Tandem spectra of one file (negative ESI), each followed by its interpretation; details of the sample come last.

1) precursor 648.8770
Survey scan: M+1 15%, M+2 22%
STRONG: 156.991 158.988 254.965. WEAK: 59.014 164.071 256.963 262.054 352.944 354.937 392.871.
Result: Likely salt cluster ion: C11H13O18Na6K2-. Eluted at 250 s.

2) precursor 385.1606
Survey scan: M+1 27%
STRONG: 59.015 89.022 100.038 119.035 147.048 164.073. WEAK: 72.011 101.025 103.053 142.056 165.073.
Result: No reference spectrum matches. No confident formula. Small ions: 101.025 C4H5O3-, 59.015 C2H3O2-. Eluted at 247 s.

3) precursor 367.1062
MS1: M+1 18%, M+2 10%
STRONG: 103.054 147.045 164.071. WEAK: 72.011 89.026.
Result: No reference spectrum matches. Ranked ion formulas (unconfirmed): C16H20N2O6P- (91% of fragment height). The first would be C16H21N2O6P as [M-H]-. Assuming C16H20N2O6P-: peaks explained: 164.071 C9H10NO2-, 147.045 C9H7O2-, 103.054 C8H7-. Eluted at 247 s.

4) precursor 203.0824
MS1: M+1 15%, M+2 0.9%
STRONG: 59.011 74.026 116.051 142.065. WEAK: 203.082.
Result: Likely Tryptophan, NC(Cc1c[nH]c2ccccc12)C(=O)O (C11H12N2O2, [M-H]-). Likely class: Indoles and derivatives. Eluted at 247 s.
Structure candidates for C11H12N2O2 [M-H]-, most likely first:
- Tryptophan, NC(Cc1c[nH]c2ccccc12)C(=O)O, p=0.89
- none of these, p=0.11
Fragment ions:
- m/z 203.082 C11H11N2O2- precursor
- m/z 116.051 C8H6N- (*c1c[nH]c2ccccc12)
- m/z 74.026 C2H4NO2- glycinate

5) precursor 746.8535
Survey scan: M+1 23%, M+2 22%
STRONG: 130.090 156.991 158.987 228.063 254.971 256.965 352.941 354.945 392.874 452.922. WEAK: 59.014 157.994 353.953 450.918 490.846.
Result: Likely salt cluster ion: C11H16O22PNa6K2-. Eluted at 251 s.

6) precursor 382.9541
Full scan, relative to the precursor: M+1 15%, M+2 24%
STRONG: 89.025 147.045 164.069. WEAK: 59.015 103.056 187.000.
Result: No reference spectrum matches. Ranked ion formulas (unconfirmed): C12H13BrClO7- (96% of fragment height). Small ions: 89.025 C3H5O3-. Eluted at 247 s.

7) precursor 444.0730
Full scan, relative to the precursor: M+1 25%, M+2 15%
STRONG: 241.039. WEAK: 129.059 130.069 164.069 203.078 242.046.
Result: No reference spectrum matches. Ranked ion formulas (unconfirmed): C16H18N3O10S- (100% of fragment height). Eluted at 249 s.

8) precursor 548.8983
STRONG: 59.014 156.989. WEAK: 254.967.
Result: Likely salt cluster ion: C6H8O14F6P2Na3-. Eluted at 249 s.

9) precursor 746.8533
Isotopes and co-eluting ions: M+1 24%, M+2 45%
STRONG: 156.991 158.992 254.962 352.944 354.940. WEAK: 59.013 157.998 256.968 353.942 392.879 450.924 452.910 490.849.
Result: Likely salt cluster ion: C11H16O22PNa6K2-. Eluted at 250 s.

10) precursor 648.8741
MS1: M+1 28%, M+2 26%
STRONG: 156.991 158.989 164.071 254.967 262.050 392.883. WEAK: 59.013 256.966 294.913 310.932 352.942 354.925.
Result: Likely salt cluster ion: C11H13O18Na6K2-. Eluted at 247 s.

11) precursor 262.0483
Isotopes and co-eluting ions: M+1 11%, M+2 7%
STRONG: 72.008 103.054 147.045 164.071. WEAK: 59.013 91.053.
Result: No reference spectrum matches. Ranked ion formulas (unconfirmed): C9H13NO6P- (94% of fragment height); C10H13ClNO5- (94% of fragment height). The first would be C9H14NO6P as [M-H]-. Assuming C9H13NO6P-: main product ions: 164.071 C9H10NO2-, 103.054 C8H7-, 72.008 C2H2NO2-. Mass differences fit H3PO4 to 164.071. Eluted at 247 s.

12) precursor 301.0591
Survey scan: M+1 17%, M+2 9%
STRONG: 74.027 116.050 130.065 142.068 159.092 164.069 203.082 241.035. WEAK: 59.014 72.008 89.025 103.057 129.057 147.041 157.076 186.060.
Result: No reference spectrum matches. Ranked ion formulas (unconfirmed): C10H13ClF3N2O3- (91% of fragment height). Mass differences fit H3PO4 to 203.082. Small ions: 89.025 C3H5O3-. Eluted at 248 s.

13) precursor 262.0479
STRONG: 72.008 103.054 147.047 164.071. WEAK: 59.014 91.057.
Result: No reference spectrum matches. Ranked ion formulas (unconfirmed): C9H13NO6P- (100% of fragment height). The first would be C9H14NO6P as [M-H]-. Assuming C9H13NO6P-: peaks explained: 164.071 C9H10NO2-, 103.054 C8H7-, 72.008 C2H2NO2-. Mass differences fit H3PO4 to 164.071. Eluted at 246 s.

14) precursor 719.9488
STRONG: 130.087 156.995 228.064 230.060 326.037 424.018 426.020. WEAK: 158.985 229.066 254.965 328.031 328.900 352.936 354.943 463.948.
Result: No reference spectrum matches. Ranked ion formulas (unconfirmed): C19H16NO25P2- (98% of fragment height). Eluted at 252 s.

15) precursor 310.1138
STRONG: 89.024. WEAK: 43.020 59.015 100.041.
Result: Ion formula probably C11H20NO9-. Eluted at 247 s.
Fragment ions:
- m/z 89.024 C3H5O3-
- m/z 59.015 C2H3O2-

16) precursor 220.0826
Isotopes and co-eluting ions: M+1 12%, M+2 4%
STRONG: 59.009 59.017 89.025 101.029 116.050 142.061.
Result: Ion formula probably C8H14NO6-. This scan alone may not settle the call. Much of the strong signal is not assigned to this ion. Eluted at 247 s.

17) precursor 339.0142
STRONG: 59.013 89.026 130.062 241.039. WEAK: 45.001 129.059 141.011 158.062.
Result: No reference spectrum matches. No confident formula. Mass differences fit H3PO4 to 241.039. Small ions: 59.013 C2H3O2-. Eluted at 247 s.

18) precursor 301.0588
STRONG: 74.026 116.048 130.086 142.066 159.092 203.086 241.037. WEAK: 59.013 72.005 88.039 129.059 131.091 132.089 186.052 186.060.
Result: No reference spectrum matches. No confident formula. Mass differences fit C2H4O2 to 241.037. Small ions: 142.066 C10H8N-, 74.026 C2H4NO2-. Eluted at 254 s.

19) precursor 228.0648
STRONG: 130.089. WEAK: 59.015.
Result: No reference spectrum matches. Ranked ion formulas (unconfirmed): C6H15NO6P- (86% of fragment height). Mass differences fit H3PO4 to 130.089. Small ions: 130.089 C6H12NO2-. Eluted at 251 s.

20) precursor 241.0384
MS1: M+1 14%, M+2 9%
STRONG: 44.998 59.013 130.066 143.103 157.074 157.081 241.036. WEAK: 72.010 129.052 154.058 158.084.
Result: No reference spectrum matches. Ranked ion formulas (unconfirmed): C10H10ClN2O3- (59% of fragment height). Small ions: 130.066 C9H8N-, 72.010 C2H2NO2-, 59.013 C2H3O2-. Eluted at 252 s.

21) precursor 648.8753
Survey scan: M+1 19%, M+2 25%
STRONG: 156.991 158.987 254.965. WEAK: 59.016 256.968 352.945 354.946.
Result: Likely salt cluster ion: C11H13O18Na6K2-. Eluted at 254 s.

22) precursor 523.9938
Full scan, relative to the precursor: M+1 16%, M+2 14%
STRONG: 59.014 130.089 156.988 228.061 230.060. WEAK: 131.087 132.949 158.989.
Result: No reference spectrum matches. Ranked ion formulas (unconfirmed): C11H16N3O17P2- (100% of fragment height). Small ions: 130.089 C6H12NO2-, 59.014 C2H3O2-. Eluted at 252 s.

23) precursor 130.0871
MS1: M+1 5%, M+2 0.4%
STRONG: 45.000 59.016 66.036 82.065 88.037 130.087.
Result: Ion formula C6H12NO2-; adduct and structure open. Eluted at 252 s.

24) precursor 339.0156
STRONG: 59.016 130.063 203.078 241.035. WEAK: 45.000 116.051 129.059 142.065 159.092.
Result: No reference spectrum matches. Ranked ion formulas (unconfirmed): C10H13ClN2O7P- (80% of fragment height). Eluted at 248 s.

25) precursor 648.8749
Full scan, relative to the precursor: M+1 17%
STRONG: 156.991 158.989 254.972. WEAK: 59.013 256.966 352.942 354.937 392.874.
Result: Likely salt cluster ion: C11H13O18Na6K2-. Eluted at 249 s.

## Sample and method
Source: Homo sapiens
Mass spectrometer: ABI Sciex 6600 TripleTOF
Strain: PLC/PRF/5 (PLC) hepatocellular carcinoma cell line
Genotype: circLARP2 knockout
Material: Cultured cells
Sample: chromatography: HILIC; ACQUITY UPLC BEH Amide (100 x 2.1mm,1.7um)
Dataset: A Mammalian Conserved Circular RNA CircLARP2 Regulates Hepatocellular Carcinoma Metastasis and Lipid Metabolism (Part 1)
